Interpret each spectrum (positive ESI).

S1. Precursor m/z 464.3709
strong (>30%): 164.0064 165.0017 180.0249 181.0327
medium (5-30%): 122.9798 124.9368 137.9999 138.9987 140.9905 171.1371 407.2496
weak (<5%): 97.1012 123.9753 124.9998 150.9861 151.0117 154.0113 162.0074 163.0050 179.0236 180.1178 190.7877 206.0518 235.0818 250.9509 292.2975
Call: Ion formula probably C28H50NO4+. This scan alone may not settle the call. Much of the strong signal is not assigned to this ion. It comes off at 31.5 min.

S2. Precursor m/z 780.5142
strong (>30%): 184.0729 [C5H15NO4P+] 215.1423 [C15H19O+] 341.3034 [C21H41O3+] 355.2247 597.4469 639.4979 [C41H67O5+] 780.5225 [C43H75NO9P+ precursor]
medium (5-30%): 107.0495 [C7H7O+] 119.0853 [C9H11+] 143.0840 146.9828 [C4H4O4P+] 149.0954 [C10H13O+] 151.1119 [C10H15O+] 155.0873 162.0715 173.2143 175.1104 [C12H15O+] 199.1491 201.1276 [C14H17O+] 203.1434 [C14H19O+] 253.1585 [C18H21O+] 281.1879 286.2859 299.2007 [C20H27O2+] 323.9449 342.2404 360.2518 [C22H34NO3+] 395.3182 [C27H41NO+•] 427.3307 [C25H48O3P+] 440.2261 451.6620 496.2390 514.2492 582.5594 [C40H72NO+] 721.4416 [C40H66O9P+] 762.5039 [C43H73NO8P+]
Call: Ion formula probably C43H75NO9P+. Estimated probability 0.54. It comes off at 31.8 min.

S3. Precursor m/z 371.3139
strong (>30%): 101.0595 [C5H9O2+] 111.0438 [C6H7O2+] 112.0470 129.0542 [C6H9O3+]
medium (5-30%): 98.0961 102.0626 116.1066 116.9678 128.9526 130.0575 147.0645 [C6H11O4+] 195.0360 196.0390 283.2627 [C18H35O2+] 286.0067 354.3698
weak (<5%): 97.8931 101.1382 106.0856 167.8785 187.9125 228.9030 238.1267 238.2450 288.1380 297.2773 [C19H37O2+] 326.3385 345.3679
Call: [M+H]+ of C22H42O4; best candidate, uncertain: Di(2-ethylhexyl) adipate, CCCCC(CC)COC(=O)CCCCC(=O)OCC(CC)CCCC. Likely class: Fatty Acyls. Estimated probability 0.69. It comes off at 32.6 min.
Chance of each structure for C22H42O4 [M+H]+: Di(2-ethylhexyl) adipate, CCCCC(CC)COC(=O)CCCCC(=O)OCC(CC)CCCC 0.69 | Dioctyl adipate, CCCCCCCCOC(=O)CCCCC(=O)OCCCCCCCC 0.08 | other 0.23

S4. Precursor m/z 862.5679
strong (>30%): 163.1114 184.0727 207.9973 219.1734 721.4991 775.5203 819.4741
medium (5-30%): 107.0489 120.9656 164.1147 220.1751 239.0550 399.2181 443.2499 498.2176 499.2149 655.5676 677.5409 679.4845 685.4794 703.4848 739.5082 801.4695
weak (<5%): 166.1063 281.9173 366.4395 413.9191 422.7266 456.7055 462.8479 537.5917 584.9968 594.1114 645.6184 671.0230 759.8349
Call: By mass alone: 163.1114 C11H15O+, 107.0489 C7H7O+. It comes off at 33.1 min.

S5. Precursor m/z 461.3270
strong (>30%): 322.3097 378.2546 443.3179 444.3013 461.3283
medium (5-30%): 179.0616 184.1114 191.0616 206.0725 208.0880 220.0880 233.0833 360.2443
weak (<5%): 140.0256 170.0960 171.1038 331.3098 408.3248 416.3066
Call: Mass differences fit NH3 to 444.3013, H2O to 443.3179. Ranked ion formulas (unconfirmed): C28H46ClN2O+ (score 0.58, explains 100%). Top candidate: [M+H]+ of C28H45ClN2O. If C28H46ClN2O+: fragment formulas: 444.3013 C28H43ClNO+, 443.3179 C28H44ClN2+, 378.2546 C23H37ClNO+, 360.2443 C23H35ClN+, 322.3097 C21H40NO+, 233.0833 C13H14ClN2+, 220.0880 C13H15ClN+, 208.0880 C12H15ClN+, 206.0725 C12H13ClN+, 191.0616 C12H12Cl+, 184.1114 C13H14N+, 179.0616 C11H12Cl+. It comes off at 32.6 min.

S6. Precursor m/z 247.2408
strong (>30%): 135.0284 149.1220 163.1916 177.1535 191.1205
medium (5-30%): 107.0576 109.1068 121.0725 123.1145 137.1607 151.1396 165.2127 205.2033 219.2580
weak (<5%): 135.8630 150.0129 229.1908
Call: Ion formula C18H31+; adduct and structure open. This scan alone may not settle the call. Much of the strong signal is not assigned to this ion. It comes off at 31.5 min.

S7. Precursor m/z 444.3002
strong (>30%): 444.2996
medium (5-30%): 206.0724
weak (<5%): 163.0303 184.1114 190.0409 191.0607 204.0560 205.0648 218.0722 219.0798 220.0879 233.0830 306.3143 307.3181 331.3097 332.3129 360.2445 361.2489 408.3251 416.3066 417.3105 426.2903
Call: Mass differences fit H2O to 426.2903, CO to 416.3066, HCl to 408.3251. It comes off at 33.0 min.

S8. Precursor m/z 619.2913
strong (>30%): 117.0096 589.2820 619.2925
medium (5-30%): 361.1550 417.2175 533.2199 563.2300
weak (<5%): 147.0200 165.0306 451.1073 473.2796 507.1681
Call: Mass differences fit CH2O to 589.2820, C4H8 to 563.2300. Ranked ion formulas (unconfirmed): C33H49O7P2+ (score 0.24, explains 98%). It comes off at 32.7 min.

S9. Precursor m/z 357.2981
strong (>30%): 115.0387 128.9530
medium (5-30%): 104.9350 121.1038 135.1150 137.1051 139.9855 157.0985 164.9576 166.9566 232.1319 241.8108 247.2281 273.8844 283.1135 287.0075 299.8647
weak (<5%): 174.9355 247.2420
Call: Ion C21H41O4+, likely [M+H]+ of C21H40O4; structure open. Much of the strong signal is not assigned to this ion. It comes off at 32.2 min.

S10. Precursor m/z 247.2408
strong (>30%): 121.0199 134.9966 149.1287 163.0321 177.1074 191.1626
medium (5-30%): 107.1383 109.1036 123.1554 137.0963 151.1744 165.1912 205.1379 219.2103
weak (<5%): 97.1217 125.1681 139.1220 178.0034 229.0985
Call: Ion formula C18H31+; adduct and structure open. This scan alone may not settle the call. Much of the strong signal is not assigned to this ion. It comes off at 32.5 min.

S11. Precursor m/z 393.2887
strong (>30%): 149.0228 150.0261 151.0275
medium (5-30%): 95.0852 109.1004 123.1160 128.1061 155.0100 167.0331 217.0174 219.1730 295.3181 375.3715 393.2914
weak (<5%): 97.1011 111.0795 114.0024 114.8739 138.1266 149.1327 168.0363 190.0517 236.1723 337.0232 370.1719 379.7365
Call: By mass alone: 123.1160 C9H15+, 109.1004 C8H13+, 95.0852 C7H11+. It comes off at 31.6 min.

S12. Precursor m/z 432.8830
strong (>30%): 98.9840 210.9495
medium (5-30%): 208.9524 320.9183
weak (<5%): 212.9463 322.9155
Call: Reads as inorganic or metal-containing ion. Estimated probability 0.80. It comes off at 32.1 min.

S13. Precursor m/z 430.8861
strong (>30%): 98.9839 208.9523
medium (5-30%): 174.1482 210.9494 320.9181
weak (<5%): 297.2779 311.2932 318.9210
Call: Reads as inorganic or metal-containing ion. Estimated probability 0.80. It comes off at 32.1 min.

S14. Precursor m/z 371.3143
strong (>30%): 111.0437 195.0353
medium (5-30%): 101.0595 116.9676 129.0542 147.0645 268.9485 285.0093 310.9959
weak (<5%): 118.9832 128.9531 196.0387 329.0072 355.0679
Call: Ion formula C22H43O4+; adduct and structure open. Much of the strong signal is not assigned to this ion. It comes off at 33.1 min.

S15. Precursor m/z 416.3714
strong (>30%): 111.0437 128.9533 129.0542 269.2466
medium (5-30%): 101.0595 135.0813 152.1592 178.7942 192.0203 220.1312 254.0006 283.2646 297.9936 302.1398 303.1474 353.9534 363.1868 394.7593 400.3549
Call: Ion formula probably C24H50NO4+. It comes off at 32.4 min.

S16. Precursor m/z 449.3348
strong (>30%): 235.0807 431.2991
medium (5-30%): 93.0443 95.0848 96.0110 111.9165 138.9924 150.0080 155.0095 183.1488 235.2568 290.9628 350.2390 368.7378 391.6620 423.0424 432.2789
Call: Ion formula probably C26H45N2O4+. This scan alone may not settle the call. It comes off at 31.2 min.

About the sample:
Organism: Mus musculus
MS platform: LTQ Orbitrap Velos
Preparation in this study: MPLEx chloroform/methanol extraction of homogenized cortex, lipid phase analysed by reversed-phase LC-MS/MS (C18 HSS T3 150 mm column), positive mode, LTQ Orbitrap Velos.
Strain: C57BL/6J
Treatment: West Nile virus E218A mutant
Extract: MPLEx chloroform/methanol, lipid phase
Time: 1 days
Method: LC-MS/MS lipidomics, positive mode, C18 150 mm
Material: brain cortex
Title: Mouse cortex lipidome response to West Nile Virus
Keywords: omics, lipidomics, WNV
